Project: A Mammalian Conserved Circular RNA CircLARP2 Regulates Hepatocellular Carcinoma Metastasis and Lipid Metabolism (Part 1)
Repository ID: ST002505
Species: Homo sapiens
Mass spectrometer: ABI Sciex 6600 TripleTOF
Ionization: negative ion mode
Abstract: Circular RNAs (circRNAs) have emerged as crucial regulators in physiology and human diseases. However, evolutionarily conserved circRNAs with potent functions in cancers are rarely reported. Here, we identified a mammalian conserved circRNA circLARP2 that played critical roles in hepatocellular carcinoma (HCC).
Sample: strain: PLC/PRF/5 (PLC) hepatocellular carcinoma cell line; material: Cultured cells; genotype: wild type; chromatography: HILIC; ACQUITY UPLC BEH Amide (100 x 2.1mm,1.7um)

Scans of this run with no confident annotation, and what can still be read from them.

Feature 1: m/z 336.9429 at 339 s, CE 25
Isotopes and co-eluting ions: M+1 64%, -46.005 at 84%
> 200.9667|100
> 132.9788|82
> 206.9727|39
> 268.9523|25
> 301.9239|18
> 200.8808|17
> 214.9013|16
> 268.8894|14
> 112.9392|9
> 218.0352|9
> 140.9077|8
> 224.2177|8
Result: Reads as inorganic or metal-containing ion. Estimated probability 0.80.

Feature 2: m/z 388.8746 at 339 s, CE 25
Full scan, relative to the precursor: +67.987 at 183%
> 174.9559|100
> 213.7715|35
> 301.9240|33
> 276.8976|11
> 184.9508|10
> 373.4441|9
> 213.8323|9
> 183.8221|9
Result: Reads as inorganic or metal-containing ion. Estimated probability 0.65.

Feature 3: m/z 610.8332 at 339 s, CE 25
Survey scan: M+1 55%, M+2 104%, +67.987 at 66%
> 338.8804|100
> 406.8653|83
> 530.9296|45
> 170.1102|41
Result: Reads as inorganic or metal-containing ion. Estimated probability 0.65.

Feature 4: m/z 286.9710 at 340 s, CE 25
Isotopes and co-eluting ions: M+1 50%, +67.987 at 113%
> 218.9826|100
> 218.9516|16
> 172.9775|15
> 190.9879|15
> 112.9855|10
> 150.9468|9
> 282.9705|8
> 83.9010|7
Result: Reads as inorganic or metal-containing ion. Estimated probability 0.80.

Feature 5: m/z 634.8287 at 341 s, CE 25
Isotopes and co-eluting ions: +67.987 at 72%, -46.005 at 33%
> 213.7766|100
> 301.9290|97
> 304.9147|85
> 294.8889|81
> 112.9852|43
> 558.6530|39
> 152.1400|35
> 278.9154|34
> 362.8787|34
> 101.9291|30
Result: Reads as inorganic or metal-containing ion. Estimated probability 0.65.

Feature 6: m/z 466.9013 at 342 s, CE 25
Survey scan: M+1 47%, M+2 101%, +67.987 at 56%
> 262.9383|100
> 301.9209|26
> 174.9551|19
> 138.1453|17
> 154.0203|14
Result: Reads as inorganic or metal-containing ion. Estimated probability 0.65.

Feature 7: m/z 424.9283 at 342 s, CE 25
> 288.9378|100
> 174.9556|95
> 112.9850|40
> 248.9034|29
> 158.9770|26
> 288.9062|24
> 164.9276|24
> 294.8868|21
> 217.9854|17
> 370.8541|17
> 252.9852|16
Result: Reads as inorganic or metal-containing ion. Estimated probability 0.80. The spectrum may be mixed.

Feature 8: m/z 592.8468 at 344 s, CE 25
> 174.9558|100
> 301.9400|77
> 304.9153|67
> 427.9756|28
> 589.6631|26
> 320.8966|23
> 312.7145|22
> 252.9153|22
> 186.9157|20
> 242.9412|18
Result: Reads as inorganic or metal-containing ion. Estimated probability 0.65.

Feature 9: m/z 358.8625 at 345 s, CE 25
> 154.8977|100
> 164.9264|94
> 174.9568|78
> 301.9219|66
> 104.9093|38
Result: Reads as inorganic or metal-containing ion. Estimated probability 0.65.

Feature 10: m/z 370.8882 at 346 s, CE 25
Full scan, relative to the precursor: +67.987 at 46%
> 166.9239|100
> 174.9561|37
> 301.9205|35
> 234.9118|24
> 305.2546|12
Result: Reads as inorganic or metal-containing ion. Estimated probability 0.65.

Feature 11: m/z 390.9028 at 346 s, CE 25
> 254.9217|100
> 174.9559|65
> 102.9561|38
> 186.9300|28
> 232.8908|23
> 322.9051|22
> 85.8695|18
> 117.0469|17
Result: Reads as inorganic or metal-containing ion. Estimated probability 0.65.

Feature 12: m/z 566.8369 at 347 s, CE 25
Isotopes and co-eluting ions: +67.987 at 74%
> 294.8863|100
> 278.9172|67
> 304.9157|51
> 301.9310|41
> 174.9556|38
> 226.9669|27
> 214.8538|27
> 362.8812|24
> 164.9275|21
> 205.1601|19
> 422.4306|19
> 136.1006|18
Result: Reads as inorganic or metal-containing ion. Estimated probability 0.80.

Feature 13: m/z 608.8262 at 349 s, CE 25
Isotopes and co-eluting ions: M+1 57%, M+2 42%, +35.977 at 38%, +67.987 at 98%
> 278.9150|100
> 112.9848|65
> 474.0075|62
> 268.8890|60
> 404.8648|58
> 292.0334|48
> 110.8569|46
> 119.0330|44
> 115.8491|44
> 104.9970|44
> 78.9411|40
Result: Reads as inorganic or metal-containing ion. Estimated probability 0.65.

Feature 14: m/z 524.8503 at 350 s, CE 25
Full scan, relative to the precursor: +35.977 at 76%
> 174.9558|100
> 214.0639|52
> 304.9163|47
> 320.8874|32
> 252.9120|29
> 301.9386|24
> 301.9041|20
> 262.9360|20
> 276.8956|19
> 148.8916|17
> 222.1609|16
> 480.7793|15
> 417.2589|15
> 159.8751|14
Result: Reads as inorganic or metal-containing ion. Estimated probability 0.65.

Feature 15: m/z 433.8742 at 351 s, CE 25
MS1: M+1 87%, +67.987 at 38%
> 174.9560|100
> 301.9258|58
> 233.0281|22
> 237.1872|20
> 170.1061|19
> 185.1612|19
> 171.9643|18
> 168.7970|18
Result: Reads as inorganic or metal-containing ion. A better scan would help confirm this. Estimated probability 0.78.
